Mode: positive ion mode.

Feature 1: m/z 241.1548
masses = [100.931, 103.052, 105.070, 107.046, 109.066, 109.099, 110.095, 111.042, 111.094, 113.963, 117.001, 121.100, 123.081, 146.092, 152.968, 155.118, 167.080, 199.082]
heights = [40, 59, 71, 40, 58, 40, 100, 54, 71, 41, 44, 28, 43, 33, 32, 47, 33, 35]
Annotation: Best ion formula, uncertain: C12H21N2O3+. Some main peaks are unassigned, so the spectrum may be mixed. tR 23.8 min.

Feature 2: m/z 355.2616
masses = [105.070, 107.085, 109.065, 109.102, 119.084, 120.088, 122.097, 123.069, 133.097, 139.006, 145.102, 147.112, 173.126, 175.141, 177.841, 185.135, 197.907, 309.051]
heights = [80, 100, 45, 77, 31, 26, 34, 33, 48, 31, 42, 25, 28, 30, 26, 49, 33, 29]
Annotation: Best ion formula, uncertain: C24H35O2+. This spectrum alone may not be enough to confirm it. Some main peaks are unassigned, so the spectrum may be mixed. tR 23.8 min.

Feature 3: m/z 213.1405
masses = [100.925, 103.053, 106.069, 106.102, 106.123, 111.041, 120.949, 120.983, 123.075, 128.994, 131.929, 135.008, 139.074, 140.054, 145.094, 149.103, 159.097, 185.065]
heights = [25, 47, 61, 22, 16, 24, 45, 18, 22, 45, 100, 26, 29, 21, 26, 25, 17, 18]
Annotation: Best ion formula, uncertain: C14H17N2+. This spectrum alone may not be enough to confirm it. Some main peaks are unassigned, so the spectrum may be mixed. tR 23.8 min.

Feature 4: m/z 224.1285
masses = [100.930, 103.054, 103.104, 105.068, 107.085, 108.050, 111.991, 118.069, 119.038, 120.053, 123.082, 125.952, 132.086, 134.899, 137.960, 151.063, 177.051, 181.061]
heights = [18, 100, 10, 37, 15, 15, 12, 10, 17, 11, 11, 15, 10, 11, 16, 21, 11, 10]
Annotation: Best ion formula, uncertain: C12H18NO3+. Some main peaks are unassigned, so the spectrum may be mixed. tR 23.9 min.

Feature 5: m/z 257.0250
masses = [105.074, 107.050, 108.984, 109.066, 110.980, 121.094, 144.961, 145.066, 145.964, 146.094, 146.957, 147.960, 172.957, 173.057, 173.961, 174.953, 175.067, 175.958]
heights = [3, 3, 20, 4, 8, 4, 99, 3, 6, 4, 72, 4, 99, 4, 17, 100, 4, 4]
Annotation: Likely inorganic or metal-containing ion. Confidence 0.80. tR 23.9 min.

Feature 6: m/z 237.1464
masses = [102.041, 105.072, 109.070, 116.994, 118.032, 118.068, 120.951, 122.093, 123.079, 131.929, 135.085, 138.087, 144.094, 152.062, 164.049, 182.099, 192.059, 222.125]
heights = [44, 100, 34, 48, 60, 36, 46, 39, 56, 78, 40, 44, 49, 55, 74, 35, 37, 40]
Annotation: Unknown. tR 23.9 min.

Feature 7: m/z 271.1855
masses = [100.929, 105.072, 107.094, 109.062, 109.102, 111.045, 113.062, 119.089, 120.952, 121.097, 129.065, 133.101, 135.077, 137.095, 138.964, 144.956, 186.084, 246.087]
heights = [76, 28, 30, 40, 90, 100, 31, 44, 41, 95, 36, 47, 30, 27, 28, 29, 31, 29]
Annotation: Low-mass fragments fit 109.102 C8H13+. tR 23.9 min.

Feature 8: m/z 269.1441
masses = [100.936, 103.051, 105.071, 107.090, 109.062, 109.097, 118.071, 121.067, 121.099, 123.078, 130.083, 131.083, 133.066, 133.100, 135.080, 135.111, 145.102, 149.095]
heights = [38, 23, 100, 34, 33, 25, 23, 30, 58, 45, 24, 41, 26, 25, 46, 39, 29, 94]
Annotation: Neutral losses: C6H10O5 to 107.090. Low-mass fragments fit 145.102 C11H13+. tR 23.9 min.

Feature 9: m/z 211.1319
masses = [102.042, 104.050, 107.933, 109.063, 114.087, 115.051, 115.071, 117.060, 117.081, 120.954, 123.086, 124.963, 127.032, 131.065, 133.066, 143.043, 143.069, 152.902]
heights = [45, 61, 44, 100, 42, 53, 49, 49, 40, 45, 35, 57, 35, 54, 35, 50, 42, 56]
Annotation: Neutral losses: C5H8 to 143.069. tR 23.9 min.

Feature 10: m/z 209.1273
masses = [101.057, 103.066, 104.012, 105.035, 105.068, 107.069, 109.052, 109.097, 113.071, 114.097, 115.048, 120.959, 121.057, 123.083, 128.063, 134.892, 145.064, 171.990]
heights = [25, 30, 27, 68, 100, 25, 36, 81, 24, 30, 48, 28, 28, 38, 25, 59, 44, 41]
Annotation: The ion at 105.068 would be the monomer if this is a proton-bound dimer. Low-mass fragments fit 113.071 C5H9N2O+. tR 24.0 min.

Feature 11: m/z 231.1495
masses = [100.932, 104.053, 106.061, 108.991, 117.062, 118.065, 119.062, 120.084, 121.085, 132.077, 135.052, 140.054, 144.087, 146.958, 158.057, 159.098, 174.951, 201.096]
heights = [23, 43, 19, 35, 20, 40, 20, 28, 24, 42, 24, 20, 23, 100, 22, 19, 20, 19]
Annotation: Low-mass fragments fit 118.065 C8H8N+. tR 24.0 min.

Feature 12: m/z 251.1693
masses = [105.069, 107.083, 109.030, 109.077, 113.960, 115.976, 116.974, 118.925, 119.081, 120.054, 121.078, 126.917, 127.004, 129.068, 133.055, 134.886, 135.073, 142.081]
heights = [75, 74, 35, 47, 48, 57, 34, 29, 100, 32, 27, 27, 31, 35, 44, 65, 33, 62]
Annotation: Low-mass fragments fit 119.081 C4H11N2O2+. tR 24.0 min.

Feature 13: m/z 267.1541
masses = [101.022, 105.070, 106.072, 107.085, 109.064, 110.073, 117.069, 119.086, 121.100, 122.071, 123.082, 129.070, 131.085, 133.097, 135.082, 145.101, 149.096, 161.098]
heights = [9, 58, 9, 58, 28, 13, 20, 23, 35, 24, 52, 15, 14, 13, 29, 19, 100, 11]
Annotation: Low-mass fragments fit 145.101 C11H13+, 135.082 C9H11O+, 122.071 C6H8N3+, 119.086 C9H11+, 105.070 C8H9+. tR 24.1 min.

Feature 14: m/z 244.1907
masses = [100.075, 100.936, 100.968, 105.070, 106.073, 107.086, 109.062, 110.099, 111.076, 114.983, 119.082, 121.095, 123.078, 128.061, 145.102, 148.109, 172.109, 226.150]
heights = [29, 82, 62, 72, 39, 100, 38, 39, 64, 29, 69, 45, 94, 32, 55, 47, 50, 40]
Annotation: Best ion formula, uncertain: C13H26NO3+. Some main peaks are unassigned, so the spectrum may be mixed. tR 24.1 min.

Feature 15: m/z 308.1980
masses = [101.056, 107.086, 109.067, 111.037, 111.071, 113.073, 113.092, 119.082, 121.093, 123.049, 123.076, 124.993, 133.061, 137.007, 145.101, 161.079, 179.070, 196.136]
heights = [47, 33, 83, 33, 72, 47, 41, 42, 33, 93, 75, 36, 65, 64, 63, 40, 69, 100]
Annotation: Low-mass fragments fit 145.101 C11H13+, 107.086 C8H11+. tR 24.1 min.

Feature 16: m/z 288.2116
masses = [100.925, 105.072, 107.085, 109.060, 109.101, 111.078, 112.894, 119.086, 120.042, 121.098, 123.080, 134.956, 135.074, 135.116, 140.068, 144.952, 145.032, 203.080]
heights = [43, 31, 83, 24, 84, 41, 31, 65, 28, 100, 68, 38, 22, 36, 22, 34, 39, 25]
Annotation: Low-mass fragments fit 109.101 C8H13+. tR 24.2 min.

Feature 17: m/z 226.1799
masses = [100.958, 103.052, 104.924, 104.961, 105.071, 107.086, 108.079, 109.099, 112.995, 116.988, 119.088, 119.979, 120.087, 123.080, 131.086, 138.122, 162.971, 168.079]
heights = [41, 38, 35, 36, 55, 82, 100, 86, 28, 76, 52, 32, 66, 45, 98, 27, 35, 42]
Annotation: Best ion formula, uncertain: C13H24NO2+. Some main peaks are unassigned, so the spectrum may be mixed. tR 24.2 min.

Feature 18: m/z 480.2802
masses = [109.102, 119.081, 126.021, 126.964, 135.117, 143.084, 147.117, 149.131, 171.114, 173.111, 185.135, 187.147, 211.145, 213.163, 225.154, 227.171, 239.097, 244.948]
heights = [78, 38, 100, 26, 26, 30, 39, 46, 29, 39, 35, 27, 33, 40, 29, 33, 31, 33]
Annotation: Best ion formula, uncertain: C26H42NO5S+. tR 24.3 min.

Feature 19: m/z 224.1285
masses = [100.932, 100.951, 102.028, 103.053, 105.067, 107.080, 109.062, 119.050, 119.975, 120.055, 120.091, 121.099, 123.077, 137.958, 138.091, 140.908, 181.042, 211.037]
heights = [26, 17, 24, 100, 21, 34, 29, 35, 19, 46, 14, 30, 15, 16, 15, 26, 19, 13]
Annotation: Best ion formula, uncertain: C12H18NO3+. Some main peaks are unassigned, so the spectrum may be mixed. tR 24.3 min.

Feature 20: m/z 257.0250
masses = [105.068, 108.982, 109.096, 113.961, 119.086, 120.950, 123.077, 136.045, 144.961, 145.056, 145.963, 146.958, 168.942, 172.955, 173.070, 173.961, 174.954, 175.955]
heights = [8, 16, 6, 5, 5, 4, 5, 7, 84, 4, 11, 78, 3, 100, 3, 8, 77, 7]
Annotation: Likely inorganic or metal-containing ion. Confidence 0.80. tR 24.3 min.

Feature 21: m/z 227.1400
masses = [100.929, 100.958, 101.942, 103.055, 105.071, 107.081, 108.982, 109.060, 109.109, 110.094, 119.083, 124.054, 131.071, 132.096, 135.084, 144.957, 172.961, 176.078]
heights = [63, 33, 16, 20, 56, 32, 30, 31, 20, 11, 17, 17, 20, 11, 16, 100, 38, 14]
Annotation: Low-mass fragments fit 131.071 C6H11O3+, 107.081 C3H11N2O2+, 103.055 C8H7+. tR 24.3 min.

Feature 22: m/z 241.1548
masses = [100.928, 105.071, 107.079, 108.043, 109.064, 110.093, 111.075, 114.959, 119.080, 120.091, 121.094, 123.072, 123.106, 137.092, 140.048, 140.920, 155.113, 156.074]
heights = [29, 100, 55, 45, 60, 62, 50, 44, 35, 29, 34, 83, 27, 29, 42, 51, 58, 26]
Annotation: Best ion formula, uncertain: C12H21N2O3+. A better scan would help confirm this. Some main peaks are unassigned, so the spectrum may be mixed. tR 24.4 min.

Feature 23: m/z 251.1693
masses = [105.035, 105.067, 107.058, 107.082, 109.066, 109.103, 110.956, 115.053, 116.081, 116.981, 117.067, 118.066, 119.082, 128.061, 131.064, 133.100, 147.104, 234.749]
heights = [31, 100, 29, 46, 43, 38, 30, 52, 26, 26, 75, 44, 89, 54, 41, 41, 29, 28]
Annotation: Low-mass fragments fit 116.081 C4H10N3O+. tR 24.4 min.

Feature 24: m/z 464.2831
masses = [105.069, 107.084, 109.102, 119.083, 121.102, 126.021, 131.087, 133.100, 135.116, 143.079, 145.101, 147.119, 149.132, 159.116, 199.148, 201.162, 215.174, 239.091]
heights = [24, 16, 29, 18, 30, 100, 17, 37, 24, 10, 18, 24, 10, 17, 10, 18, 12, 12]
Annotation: Composition C26H42NO4S+; not identified further. A better scan would help confirm this. tR 24.5 min.

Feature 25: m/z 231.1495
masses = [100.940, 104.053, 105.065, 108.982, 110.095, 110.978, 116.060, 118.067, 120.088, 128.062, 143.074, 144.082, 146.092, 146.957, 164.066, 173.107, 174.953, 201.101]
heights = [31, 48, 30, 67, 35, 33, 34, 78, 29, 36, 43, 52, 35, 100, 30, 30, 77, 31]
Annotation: Low-mass fragments fit 144.082 C10H10N+. tR 24.5 min.

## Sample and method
Listed for the study as a whole: rat, mouse
Instrument: 6530 QTOF/MS
Preparation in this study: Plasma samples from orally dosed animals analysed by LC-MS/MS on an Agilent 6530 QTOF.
Sample metadata: material: plasma; time: 2 h
Data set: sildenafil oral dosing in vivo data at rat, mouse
